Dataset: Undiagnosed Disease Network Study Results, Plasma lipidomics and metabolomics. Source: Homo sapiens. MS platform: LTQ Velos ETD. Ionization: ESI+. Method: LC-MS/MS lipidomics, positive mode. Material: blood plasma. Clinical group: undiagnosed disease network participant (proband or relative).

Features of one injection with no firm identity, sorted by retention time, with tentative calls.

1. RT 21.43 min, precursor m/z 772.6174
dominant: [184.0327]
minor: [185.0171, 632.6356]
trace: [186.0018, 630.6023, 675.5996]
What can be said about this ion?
Best ion formula, uncertain: C44H87NO7P+.

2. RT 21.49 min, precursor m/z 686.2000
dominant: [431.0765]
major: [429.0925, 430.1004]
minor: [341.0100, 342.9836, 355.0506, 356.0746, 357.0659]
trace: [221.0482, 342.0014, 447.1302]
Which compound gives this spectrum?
Likely siloxane background ion. This scan alone may not settle the call.

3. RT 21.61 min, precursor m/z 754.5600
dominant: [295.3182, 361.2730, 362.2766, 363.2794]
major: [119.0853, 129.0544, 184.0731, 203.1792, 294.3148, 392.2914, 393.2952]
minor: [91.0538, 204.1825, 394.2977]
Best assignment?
Fragments with one fitting formula: 129.0544 C6H9O3+, 119.0853 C9H11+, 91.0538 C7H7+. Possible markers: 91.0538 (benzyl or tropylium).

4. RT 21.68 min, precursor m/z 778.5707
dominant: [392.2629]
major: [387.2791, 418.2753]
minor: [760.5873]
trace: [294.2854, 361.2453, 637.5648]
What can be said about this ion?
Best ion formula, uncertain: C45H81NO7P+.

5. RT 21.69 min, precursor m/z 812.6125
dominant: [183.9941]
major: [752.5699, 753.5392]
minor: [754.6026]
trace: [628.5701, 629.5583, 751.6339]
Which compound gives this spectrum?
Probably PC 38:3, C46H86NO8P, as [M+H]+.
Assigned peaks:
- 752.5699 C44H81O7P+•
- 753.5392 C43H78O8P+ (C3H9N lost)

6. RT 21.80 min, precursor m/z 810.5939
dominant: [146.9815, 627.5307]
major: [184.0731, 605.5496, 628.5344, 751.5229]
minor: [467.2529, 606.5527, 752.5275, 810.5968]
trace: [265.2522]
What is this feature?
The ion is C44H86NNaO8P+. This scan alone may not settle the call.
Assigned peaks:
- 146.9815 C2H5NaO4P+
- 467.2529 C23H41NaO6P+
- 605.5496 C39H73O4+
- 627.5307 C39H72NaO4+ (C5H14NO4P lost)
- 751.5229 C41H77NaO8P+ (C3H9N lost)
- 810.5968 C44H86NNaO8P+ (precursor)

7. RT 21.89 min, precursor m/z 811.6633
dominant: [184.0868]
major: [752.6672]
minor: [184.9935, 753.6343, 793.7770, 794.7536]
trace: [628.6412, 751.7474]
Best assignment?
Probably SM 42:3;O2, C47H91N2O6P, as [M+H]+. This scan alone may not settle the call.
Assigned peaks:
- 184.0868 C13H12O+•
- 752.6672 C46H91NO4P+ (CHNO2 lost)

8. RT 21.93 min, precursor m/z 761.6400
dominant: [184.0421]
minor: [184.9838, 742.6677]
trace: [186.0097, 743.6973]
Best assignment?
Best ion formula, uncertain: C43H88N2O6P+. The selected precursor is its M+2 isotope peak.

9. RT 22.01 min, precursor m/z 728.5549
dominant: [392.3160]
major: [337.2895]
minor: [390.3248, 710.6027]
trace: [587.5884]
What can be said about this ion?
Best ion formula, uncertain: C41H79NO7P+. This scan alone may not settle the call.
Assigned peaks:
- 392.3160 C24H42NO3+

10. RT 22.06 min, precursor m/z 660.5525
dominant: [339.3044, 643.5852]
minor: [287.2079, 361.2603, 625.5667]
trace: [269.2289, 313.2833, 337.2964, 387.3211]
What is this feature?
Best ion formula, uncertain: C41H74NO5+. Much of the strong signal is not assigned to this ion.

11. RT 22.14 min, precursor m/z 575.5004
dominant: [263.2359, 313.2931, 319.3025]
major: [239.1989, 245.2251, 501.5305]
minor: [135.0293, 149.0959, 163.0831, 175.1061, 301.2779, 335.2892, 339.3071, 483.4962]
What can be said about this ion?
Best ion formula, uncertain: C37H67O4+.

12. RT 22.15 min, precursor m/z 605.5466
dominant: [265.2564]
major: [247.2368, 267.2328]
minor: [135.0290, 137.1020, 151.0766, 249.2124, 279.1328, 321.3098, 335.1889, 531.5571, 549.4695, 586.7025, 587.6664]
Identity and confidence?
Best ion formula, uncertain: C39H73O4+.

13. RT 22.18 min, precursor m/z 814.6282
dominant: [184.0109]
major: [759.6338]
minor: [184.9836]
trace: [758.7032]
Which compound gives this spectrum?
Best ion formula, uncertain: C46H89NO8P+. Much of the strong signal is not assigned to this ion.

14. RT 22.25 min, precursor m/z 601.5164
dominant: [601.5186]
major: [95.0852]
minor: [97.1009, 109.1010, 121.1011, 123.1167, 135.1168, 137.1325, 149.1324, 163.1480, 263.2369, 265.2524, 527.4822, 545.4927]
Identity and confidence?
Best ion formula, uncertain: C39H69O4+.
Assigned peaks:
- 95.0852 C7H11+
- 97.1009 C7H13+
- 109.1010 C8H13+
- 121.1011 C9H13+
- 123.1167 C9H15+
- 135.1168 C10H15+
- 137.1325 C10H17+
- 149.1324 C11H17+
- 163.1480 C12H19+
- 263.2369 C18H31O+
- 265.2524 C18H33O+
- 527.4822 C36H63O2+ (C3H6O2 lost)
- 545.4927 C36H65O3+ (C3H4O lost)
- 601.5186 C39H69O4+ (precursor)

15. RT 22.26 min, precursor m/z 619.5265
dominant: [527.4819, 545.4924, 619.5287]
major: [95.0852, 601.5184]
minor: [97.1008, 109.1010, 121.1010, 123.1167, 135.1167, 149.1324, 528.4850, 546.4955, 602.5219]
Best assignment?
Best ion formula, uncertain: C39H71O5+.
Assigned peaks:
- 95.0852 C7H11+
- 97.1008 C7H13+
- 109.1010 C8H13+
- 121.1010 C9H13+
- 123.1167 C9H15+
- 135.1167 C10H15+
- 149.1324 C11H17+
- 527.4819 C36H63O2+ (C3H8O3 lost)
- 545.4924 C36H65O3+ (C3H6O2 lost)
- 601.5184 C39H69O4+ (H2O lost)
- 619.5287 C39H71O5+ (precursor)
